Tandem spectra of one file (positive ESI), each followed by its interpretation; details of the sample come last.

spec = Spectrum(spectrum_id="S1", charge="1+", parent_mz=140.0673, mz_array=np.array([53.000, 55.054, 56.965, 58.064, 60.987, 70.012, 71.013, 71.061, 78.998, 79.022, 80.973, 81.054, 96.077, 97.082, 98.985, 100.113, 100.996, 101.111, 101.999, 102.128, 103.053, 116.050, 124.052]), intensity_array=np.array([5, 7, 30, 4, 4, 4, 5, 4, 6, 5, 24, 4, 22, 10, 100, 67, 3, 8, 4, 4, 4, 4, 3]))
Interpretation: Tentative composition C5H11NNaO2+. This spectrum alone may not be enough to confirm it. Much of the strong signal is not assigned to this ion. RT = 1306 s

spec = Spectrum(spectrum_id="S2", charge="1+", parent_mz=121.0500, mz_array=np.array([52.017, 56.965, 67.028, 70.012, 77.015, 79.053, 80.051, 81.056, 91.052, 94.041, 95.049, 95.056, 103.053, 104.059, 105.070, 106.064, 108.067, 121.051]), intensity_array=np.array([3, 7, 32, 1, 2, 3, 4, 2, 2, 30, 2, 1, 2, 1, 4, 3, 5, 100]), annotation=["", "", "C3H3N2+ loss of C2H2N2", "", "", "", "", "", "", "C4H4N3+ loss of HCN", "", "", "", "", "", "", "", "C5H5N4+ precursor"])
Interpretation: Tentatively Purine, c1ncc2nc[nH]c2n1 (C5H4N4, [M+H]+). A better scan would help confirm this. RT = 1311 s.
Structure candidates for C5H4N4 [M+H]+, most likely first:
Purine, c1ncc2nc[nH]c2n1 52%
2,4,7,8-tetrazabicyclo[4.2.1]nona-1(8),2,4,6(9)-tetraene, C1=NC=Nc2cc1[nH]n2 10%
2-(1H-azirin-2-yl)-1,3,5-triazine, C1=C(c2ncncn2)N1 3%
something else 35%

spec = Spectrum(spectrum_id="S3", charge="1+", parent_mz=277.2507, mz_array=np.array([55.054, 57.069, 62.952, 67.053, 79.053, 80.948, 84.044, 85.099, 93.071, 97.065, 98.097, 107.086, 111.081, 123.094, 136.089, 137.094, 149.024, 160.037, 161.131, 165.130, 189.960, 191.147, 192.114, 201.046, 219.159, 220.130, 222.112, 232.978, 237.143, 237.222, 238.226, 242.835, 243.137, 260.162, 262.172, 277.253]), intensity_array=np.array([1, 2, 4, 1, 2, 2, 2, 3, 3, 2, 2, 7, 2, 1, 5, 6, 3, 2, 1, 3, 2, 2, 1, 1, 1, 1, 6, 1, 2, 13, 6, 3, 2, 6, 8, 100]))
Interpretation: Tentative composition C19H33O+. RT = 1321 s

spec = Spectrum(spectrum_id="S4", charge="1+", parent_mz=460.2648, mz_array=np.array([69.032, 111.045, 119.085, 120.091, 129.055, 131.087, 135.080, 136.085, 147.064, 179.994, 229.121, 317.165, 333.136, 334.160, 335.217, 335.395, 416.397, 460.270]), intensity_array=np.array([4, 3, 100, 7, 6, 7, 30, 9, 4, 3, 3, 4, 5, 4, 5, 4, 4, 3]), annotation=["", "", "C9H11+", "", "C6H9O3+", "", "C9H11O+", "", "", "", "", "", "", "", "", "", "", "C26H38NO6+ precursor"])
Interpretation: Tentative composition C26H38NO6+. A better scan would help confirm this. RT = 1326 s

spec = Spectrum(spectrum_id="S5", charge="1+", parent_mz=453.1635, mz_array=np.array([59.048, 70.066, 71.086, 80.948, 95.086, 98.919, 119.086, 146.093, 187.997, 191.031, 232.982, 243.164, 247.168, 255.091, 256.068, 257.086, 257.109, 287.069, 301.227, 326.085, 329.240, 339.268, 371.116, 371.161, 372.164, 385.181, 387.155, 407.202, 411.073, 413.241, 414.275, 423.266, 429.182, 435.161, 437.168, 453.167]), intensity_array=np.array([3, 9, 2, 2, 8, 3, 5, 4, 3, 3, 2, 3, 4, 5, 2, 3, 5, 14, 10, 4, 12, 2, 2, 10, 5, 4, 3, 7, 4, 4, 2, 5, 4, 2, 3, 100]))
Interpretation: By mass alone: 119.086 C9H11+, 95.086 C7H11+, 71.086 C5H11+, 70.066 C4H8N+. Often a marker: 70.066 (proline immonium); isomers are possible. RT = 1331 s

spec = Spectrum(spectrum_id="S6", charge="1+", parent_mz=262.1779, mz_array=np.array([55.055, 57.070, 58.065, 69.032, 69.070, 71.086, 81.070, 93.071, 95.087, 97.061, 101.951, 107.085, 109.065, 109.090, 109.102, 125.096, 126.097, 130.075, 135.115, 135.989, 149.134, 150.102, 153.128, 161.095, 165.126, 170.161, 175.148, 189.092, 190.093, 219.125, 223.206, 224.208, 225.148, 246.159, 248.070, 262.181]), intensity_array=np.array([4, 13, 4, 4, 4, 1, 2, 1, 2, 4, 5, 3, 3, 3, 4, 7, 2, 2, 3, 1, 3, 2, 3, 2, 2, 2, 2, 3, 2, 5, 15, 5, 3, 2, 2, 100]), annotation=["C4H7+", "C4H9+", "C3H8N+", "", "C5H9+", "C5H11+", "C6H9+", "C7H9+", "", "", "", "C8H11+", "C7H9O+", "", "C8H13+", "C8H13O+", "", "", "", "", "C11H17+", "", "C10H17O+", "C11H13O+", "", "", "C13H19+ loss of C3H5NO2", "", "", "C13H17NO2+•", "", "", "", "", "", "C16H24NO2+ precursor"])
Interpretation: The ion is C16H24NO2+. RT = 1342 s

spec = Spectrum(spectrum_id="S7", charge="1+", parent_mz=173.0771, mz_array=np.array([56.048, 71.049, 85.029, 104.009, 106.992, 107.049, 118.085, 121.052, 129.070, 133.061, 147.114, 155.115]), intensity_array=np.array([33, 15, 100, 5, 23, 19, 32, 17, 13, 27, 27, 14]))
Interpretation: Unknown. RT = 1344 s

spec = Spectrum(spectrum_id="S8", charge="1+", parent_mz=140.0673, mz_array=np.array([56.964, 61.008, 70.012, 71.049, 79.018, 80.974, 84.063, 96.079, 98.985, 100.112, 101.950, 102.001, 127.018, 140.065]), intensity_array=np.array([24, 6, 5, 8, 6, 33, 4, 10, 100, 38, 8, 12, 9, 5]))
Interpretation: Precursor loses CO2 to 96.079. RT = 1352 s

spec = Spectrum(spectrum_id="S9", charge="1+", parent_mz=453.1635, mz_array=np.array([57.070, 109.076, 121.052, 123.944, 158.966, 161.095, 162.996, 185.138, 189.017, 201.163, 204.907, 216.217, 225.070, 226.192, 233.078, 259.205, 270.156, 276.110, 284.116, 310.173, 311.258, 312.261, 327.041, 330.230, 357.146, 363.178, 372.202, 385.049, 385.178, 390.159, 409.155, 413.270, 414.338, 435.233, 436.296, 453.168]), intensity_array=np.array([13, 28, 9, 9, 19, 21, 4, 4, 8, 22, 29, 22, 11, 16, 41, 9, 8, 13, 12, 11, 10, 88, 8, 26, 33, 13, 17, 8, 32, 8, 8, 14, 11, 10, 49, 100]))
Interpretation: By mass alone: 109.076 C6H9N2+, 57.070 C4H9+. RT = 1352 s

spec = Spectrum(spectrum_id="S10", charge="1+", parent_mz=111.0910, mz_array=np.array([54.043, 55.054, 57.052, 67.019, 70.065, 71.061, 74.062, 74.096, 82.015, 93.044, 93.073, 96.083, 111.092]), intensity_array=np.array([5, 10, 13, 7, 100, 4, 10, 5, 3, 5, 4, 5, 94]), annotation=["", "C4H7+ loss of C2H4N2", "", "", "C4H8N+ loss of C2H3N", "C3H7N2+ loss of C3H4", "", "", "", "", "", "", "C6H11N2+ precursor"])
Interpretation: The ion is C6H11N2+. A better scan would help confirm this. RT = 1355 s

spec = Spectrum(spectrum_id="S11", charge="1+", parent_mz=121.0500, mz_array=np.array([52.017, 55.054, 56.963, 61.007, 67.028, 69.046, 77.038, 80.049, 81.029, 81.070, 84.044, 94.040, 95.042, 104.110, 105.070, 106.068, 107.071, 108.071, 121.051]), intensity_array=np.array([2, 4, 1, 1, 13, 1, 1, 2, 1, 1, 1, 18, 1, 1, 2, 2, 1, 1, 100]), annotation=["", "", "", "", "C3H3N2+ loss of C2H2N2", "", "", "", "", "", "", "C4H4N3+ loss of HCN", "", "", "", "", "", "", "C5H5N4+ precursor"])
Interpretation: Tentatively Purine, c1ncc2nc[nH]c2n1 (C5H4N4, [M+H]+). RT = 1364 s.
Structure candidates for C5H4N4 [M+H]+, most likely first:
Purine, c1ncc2nc[nH]c2n1 68%
2,4,7,8-tetrazabicyclo[4.2.1]nona-1(8),2,4,6(9)-tetraene, C1=NC=Nc2cc1[nH]n2 3%
something else 29%

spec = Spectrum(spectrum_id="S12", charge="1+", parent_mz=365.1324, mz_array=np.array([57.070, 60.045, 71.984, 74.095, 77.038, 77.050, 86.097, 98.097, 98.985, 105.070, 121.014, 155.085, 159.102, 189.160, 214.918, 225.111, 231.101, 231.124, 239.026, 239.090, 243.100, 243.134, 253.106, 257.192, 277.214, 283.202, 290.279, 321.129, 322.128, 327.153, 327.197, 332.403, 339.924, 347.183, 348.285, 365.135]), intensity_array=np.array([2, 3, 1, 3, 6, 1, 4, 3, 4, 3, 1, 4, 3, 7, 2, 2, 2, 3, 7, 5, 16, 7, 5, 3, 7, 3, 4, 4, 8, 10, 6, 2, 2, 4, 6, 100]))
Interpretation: By mass alone: 159.102 C8H15O3+, 155.085 C12H11+, 105.070 C8H9+, 86.097 C5H12N+, 60.045 C2H6NO+, 57.070 C4H9+. Often a marker: 86.097 (leucine or isoleucine immonium); isomers are possible. RT = 1367 s

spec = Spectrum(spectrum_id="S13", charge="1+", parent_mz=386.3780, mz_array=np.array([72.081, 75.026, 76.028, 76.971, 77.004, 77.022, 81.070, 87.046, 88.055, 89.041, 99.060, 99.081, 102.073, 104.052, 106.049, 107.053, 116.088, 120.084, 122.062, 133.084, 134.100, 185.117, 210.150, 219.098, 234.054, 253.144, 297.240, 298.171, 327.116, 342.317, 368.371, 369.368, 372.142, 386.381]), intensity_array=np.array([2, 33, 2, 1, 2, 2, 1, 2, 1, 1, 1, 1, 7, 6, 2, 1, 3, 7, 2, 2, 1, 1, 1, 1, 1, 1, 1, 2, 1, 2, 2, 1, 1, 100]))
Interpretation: By mass alone: 106.049 C3H8NO3+, 72.081 C4H10N+. RT = 1372 s

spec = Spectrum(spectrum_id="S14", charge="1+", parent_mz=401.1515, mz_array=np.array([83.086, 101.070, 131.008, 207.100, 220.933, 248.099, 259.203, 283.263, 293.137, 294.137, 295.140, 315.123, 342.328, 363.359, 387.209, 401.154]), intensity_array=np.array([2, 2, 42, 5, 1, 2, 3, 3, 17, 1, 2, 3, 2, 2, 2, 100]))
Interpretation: By mass alone: 101.070 C4H9N2O+, 83.086 C6H11+. RT = 1377 s

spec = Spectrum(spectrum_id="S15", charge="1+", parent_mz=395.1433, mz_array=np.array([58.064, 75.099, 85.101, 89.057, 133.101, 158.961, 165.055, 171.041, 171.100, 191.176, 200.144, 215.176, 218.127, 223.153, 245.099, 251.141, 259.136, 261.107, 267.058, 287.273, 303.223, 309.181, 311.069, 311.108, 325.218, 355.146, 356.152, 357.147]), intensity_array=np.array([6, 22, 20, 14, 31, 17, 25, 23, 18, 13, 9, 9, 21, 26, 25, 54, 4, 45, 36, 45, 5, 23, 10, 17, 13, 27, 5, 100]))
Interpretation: The ion is C18H28KO7+. Another ion of the same compound would help confirm this. Much of the strong signal is not assigned to this ion. RT = 1378 s

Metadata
Sample origin: Streptomyces sp.
Preparation in this study: Extracts of broth and mycelium from cultures in medium A and GYM, some with XAD resin; Agilent 6550 Q-TOF LC-MS; data converted to mzXML.
Material: culture broth
Strain: CBMAI 2043
Medium: GYM
Extract: XAD resin adsorption
Data set: Endophytic Streptomyces sp. CBMAI 2043
